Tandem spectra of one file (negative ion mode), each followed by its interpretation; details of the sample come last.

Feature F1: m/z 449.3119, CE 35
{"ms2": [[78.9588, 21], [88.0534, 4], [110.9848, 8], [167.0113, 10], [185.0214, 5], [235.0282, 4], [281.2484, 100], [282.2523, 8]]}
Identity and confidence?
Ion formula probably C23H45O8-. Another ion of the same compound would help confirm this. Retention time: 695 s.
Peaks:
- 281.2484 C18H33O2- (C5H12O6 lost)

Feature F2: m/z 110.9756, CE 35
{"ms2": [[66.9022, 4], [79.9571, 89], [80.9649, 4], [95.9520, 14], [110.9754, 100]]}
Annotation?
Likely Methyl bisulfate, COS(=O)(=O)O (CH4O4S, [M-H]-). Class: Organic sulfuric acids and derivatives. Retention time: 709 s.
Peaks:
- 80.9649 HO3S- (CH2O lost)
- 110.9754 precursor
Structure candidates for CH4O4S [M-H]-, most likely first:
- Methyl bisulfate, COS(=O)(=O)O 81%
- something else 19%

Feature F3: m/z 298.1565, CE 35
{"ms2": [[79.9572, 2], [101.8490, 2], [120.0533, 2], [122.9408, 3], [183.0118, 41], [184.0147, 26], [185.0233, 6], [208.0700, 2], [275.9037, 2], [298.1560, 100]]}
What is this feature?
Ion C16H25O3S-, likely [M-H]- of C16H26O3S; structure open. What was isolated is the M+1 isotope of that ion. Retention time: 706 s.

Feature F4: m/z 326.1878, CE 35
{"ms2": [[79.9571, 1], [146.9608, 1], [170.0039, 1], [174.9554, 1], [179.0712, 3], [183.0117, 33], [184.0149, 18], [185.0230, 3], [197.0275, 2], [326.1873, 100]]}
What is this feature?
Tentatively 4-dodecan-6-ylbenzenesulfonic acid, CCCCCCC(CCCCC)c1ccc(S(=O)(=O)O)cc1 or a related isomer (C18H30O3S, [M-H]-). Class: Benzene and substituted derivatives. What was isolated is the M+1 isotope of that ion. Retention time: 705 s.

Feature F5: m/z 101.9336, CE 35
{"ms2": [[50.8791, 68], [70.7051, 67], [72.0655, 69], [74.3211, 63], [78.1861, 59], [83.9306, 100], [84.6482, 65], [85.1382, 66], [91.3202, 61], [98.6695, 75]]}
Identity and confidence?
Likely inorganic or metal-containing ion. A better scan would help confirm this. Retention time: 697 s.

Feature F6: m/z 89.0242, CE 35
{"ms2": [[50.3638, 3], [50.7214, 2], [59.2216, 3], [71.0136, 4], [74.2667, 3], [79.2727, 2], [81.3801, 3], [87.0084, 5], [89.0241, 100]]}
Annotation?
Ion formula C3H5O3-; adduct and structure open. May be an in-source fragment. Retention time: 702 s.

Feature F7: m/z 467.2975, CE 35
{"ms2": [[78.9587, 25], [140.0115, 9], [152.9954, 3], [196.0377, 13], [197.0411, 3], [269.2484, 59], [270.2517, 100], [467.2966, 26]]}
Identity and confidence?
Ion formula C22H45NO7P-; adduct and structure open. What was isolated is the M+1 isotope of that ion. Retention time: 690 s.

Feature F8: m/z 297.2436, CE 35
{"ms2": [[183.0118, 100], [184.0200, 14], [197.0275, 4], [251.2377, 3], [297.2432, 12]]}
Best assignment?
Ion C18H33O3-, likely [M-H]- of C18H34O3; structure open. The spectrum may be mixed. Retention time: 704 s.

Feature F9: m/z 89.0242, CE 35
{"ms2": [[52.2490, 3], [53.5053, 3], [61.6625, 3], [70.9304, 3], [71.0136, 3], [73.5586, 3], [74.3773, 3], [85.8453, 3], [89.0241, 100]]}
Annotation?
Ion formula probably C3H5O3-. Retention time: 686 s.

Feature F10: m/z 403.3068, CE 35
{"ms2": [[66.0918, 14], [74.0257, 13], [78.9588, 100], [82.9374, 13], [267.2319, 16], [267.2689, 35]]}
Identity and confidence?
Ion formula probably C22H43O6-. Much of the strong signal is not assigned to this ion. Retention time: 692 s.

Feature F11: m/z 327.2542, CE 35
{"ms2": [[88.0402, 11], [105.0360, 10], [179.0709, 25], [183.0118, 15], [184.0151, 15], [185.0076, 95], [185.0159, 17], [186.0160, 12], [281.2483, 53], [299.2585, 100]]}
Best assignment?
Ion formula C19H35O4-; adduct and structure open. Retention time: 697 s.

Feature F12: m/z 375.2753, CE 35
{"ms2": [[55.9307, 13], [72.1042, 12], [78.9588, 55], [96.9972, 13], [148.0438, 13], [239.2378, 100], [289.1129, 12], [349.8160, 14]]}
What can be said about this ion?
Ion formula C20H39O6-; adduct and structure open. Retention time: 706 s.

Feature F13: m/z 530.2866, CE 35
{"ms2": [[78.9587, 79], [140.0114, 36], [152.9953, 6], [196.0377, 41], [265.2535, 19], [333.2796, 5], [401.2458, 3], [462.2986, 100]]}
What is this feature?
Probably LPE O-18:2, C23H46NO6P, as [M-H+HCOONa]-. Another ion of the same compound would help confirm this. Retention time: 702 s.
Peaks:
- 78.9587 O3P-
- 265.2535 C18H33O-
- 333.2796 C22H37O2- (C2H9NNaO6P lost)
- 462.2986 C23H45NO6P- (CHNaO2 lost)

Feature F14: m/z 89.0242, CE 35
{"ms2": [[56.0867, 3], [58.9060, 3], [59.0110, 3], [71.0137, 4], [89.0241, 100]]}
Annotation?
Ion formula probably C3H5O3-. May be an in-source fragment. Retention time: 691 s.

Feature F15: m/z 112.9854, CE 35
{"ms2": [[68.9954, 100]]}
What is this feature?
Ion C2F3O2-, likely [M-H]- of C2HF3O2; structure open. A better scan would help confirm this. Retention time: 686 s.
Peaks:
- 68.9954 CF3- (CO2 lost)
Structure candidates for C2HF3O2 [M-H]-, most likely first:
- Trifluoroacetic acid, O=C(O)C(F)(F)F 45%
- 2,2-difluoro-2-hydroxyacetyl fluoride, O=C(F)C(O)(F)F 16%
- difluoromethyl carbonofluoridate, O=C(F)OC(F)F 3%
- something else 36%

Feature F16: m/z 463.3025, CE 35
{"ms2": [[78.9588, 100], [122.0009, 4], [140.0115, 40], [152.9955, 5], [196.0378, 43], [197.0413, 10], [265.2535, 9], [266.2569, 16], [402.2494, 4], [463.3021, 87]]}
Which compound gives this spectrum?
Probably LPE O-18:2, C23H46NO6P, as [M-H]-. What was isolated is the M+1 isotope of that ion. Retention time: 705 s.

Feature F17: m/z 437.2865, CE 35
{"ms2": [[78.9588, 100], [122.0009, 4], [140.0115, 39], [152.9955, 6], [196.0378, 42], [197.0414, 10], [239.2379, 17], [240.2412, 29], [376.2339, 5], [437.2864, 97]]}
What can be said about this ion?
Ion formula C21H43NO6P-; adduct and structure open. Class: Glycerophospholipids. What was isolated is the M+1 isotope of that ion. Retention time: 692 s.

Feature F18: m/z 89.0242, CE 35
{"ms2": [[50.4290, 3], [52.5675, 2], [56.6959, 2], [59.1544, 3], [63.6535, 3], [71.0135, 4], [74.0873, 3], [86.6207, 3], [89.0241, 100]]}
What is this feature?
Ion formula C3H5O3-; adduct and structure open. A better scan would help confirm this. Retention time: 696 s.

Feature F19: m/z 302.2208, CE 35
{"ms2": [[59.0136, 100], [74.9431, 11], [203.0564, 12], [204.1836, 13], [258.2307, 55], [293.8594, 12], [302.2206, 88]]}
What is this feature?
Ion formula C20H29O2-; adduct and structure open. What was isolated is the M+1 isotope of that ion. Retention time: 689 s.

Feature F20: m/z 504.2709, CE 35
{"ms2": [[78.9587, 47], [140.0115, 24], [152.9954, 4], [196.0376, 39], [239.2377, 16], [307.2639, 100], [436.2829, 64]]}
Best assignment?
Probably LPE O-16:1, C21H44NO6P, as [M-H+HCOONa]-. Another ion of the same compound would help confirm this. Retention time: 693 s.
Peaks:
- 78.9587 O3P-
- 239.2377 C16H31O-
- 307.2639 C20H35O2- (C2H9NNaO6P lost)
- 436.2829 C21H43NO6P- (CHNaO2 lost)

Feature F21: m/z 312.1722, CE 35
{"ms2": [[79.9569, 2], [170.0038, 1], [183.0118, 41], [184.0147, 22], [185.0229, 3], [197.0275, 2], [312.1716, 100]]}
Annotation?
Ion C17H27O3S-, likely [M-H]- of C17H28O3S; structure open. What was isolated is the M+1 isotope of that ion. Retention time: 707 s.

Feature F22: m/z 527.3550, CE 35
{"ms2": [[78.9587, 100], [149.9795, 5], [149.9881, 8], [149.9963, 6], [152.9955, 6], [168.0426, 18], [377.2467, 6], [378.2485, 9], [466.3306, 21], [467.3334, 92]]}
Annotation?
A weak lead: LPC O-16:0, C24H52NO6P, [M+HCOO]-. What was isolated is the M+1 isotope of that ion. Retention time: 699 s.

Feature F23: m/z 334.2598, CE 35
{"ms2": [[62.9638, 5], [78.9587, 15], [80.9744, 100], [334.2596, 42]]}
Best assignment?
Ion C18H38O3P-, likely [M-H]- of C18H39O3P; structure open. What was isolated is the M+1 isotope of that ion. Retention time: 693 s.

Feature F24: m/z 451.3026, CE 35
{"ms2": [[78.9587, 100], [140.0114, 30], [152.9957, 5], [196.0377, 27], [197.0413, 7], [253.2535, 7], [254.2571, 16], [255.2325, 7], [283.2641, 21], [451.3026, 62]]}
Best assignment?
Probably LPE O-17:1, C22H46NO6P, as [M-H]-. What was isolated is the M+1 isotope of that ion. Retention time: 709 s.

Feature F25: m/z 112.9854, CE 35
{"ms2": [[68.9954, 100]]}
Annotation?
Likely Trifluoroacetic acid, O=C(O)C(F)(F)F (C2HF3O2, [M-H]-). Retention time: 691 s.
Peaks:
- 68.9954 CF3- (CO2 lost)
Structure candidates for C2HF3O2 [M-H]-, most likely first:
- Trifluoroacetic acid, O=C(O)C(F)(F)F 81%
- something else 19%

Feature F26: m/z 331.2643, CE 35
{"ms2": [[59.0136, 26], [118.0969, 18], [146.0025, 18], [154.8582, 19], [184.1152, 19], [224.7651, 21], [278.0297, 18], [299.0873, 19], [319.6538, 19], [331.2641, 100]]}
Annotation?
Ion formula C22H35O2-; adduct and structure open. A better scan would help confirm this. Much of the strong signal is not assigned to this ion. Retention time: 690 s.

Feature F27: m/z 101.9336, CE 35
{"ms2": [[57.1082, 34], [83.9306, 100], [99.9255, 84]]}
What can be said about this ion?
Likely inorganic or metal-containing ion. A better scan would help confirm this. Retention time: 705 s.

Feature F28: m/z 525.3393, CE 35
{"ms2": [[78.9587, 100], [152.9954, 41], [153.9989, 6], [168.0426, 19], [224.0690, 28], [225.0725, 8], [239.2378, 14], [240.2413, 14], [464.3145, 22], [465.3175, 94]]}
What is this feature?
A weak lead: LPC O-16:1, C24H50NO6P, [M+HCOO]-. What was isolated is the M+1 isotope of that ion. Retention time: 686 s.

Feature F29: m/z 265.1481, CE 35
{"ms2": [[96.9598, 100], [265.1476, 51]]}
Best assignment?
[M-H]- of C12H26O4S; probably Dodecyl sulfate, CCCCCCCCCCCCOS(=O)(=O)O or a near isomer. Retention time: 693 s.
Peaks:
- 96.9598 HO4S- (C12H24 lost)
- 265.1476 precursor
Structure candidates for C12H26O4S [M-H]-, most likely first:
- Dodecyl sulfate, CCCCCCCCCCCCOS(=O)(=O)O 71%
- something else 29%

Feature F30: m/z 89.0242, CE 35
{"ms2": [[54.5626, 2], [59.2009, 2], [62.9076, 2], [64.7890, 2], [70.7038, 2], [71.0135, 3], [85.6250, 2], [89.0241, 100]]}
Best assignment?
Ion formula C3H5O3-; adduct and structure open. A better scan would help confirm this. Retention time: 707 s.

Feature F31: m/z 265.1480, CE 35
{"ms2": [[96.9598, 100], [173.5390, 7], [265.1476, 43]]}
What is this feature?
[M-H]- of C12H26O4S; probably Dodecyl sulfate, CCCCCCCCCCCCOS(=O)(=O)O or a near isomer. Class: Organic sulfuric acids and derivatives. Retention time: 698 s.
Peaks:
- 96.9598 HO4S- (C12H24 lost)
- 265.1476 precursor
Structure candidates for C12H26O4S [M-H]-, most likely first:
- Dodecyl sulfate, CCCCCCCCCCCCOS(=O)(=O)O 71%
- something else 29%

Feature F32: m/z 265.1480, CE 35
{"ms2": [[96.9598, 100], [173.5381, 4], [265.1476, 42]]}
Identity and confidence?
[M-H]- of C12H26O4S; probably Dodecyl sulfate, CCCCCCCCCCCCOS(=O)(=O)O or a near isomer. Class: Organic sulfuric acids and derivatives. Retention time: 703 s.
Peaks:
- 96.9598 HO4S- (C12H24 lost)
- 265.1476 precursor
Structure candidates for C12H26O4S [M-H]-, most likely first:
- Dodecyl sulfate, CCCCCCCCCCCCOS(=O)(=O)O 79%
- something else 21%

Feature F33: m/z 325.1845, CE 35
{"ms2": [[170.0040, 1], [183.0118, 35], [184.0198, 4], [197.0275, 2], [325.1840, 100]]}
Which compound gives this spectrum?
Tentatively 4-dodecan-6-ylbenzenesulfonic acid, CCCCCCC(CCCCC)c1ccc(S(=O)(=O)O)cc1 or a related isomer (C18H30O3S, [M-H]-). Class: Benzene and substituted derivatives. Retention time: 699 s.
Peaks:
- 183.0118 C8H7O3S- (C10H22 lost)
- 184.0198 C8H8O3S-•
- 197.0275 C9H9O3S- (C9H20 lost)
- 325.1840 precursor
Structure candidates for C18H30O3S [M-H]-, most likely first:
- 4-dodecan-3-ylbenzenesulfonic acid, CCCCCCCCCC(CC)c1ccc(S(=O)(=O)O)cc1 30%
- 4-dodecan-2-ylbenzenesulfonic acid, CCCCCCCCCCC(C)c1ccc(S(=O)(=O)O)cc1 9%
- 4-dodecan-6-ylbenzenesulfonic acid, CCCCCCC(CCCCC)c1ccc(S(=O)(=O)O)cc1 3%
- 4-(4,6,8-trimethylnonan-3-yl)benzenesulfonic acid, CCC(c1ccc(S(=O)(=O)O)cc1)C(C)CC(C)CC(C)C 3%
- something else 55%

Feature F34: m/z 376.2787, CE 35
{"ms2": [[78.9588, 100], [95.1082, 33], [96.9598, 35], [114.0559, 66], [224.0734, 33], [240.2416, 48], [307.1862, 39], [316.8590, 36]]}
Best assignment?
Ion formula C20H39O6-; adduct and structure open. What was isolated is the M+1 isotope of that ion. Retention time: 709 s.

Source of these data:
Sample origin: Homo sapiens
MS platform: Thermo Fusion Tribrid Orbitrap
Material: colon biopsy
Clinical group: non-IBD control
Treatment: none (non-IBD control)
Sample metadata: chromatography: Reversed phase; ACQUITY UPLC CSH C18 (100 x 1 mm, 1.7 um); sample source: Biopsy; factor: Control
Study: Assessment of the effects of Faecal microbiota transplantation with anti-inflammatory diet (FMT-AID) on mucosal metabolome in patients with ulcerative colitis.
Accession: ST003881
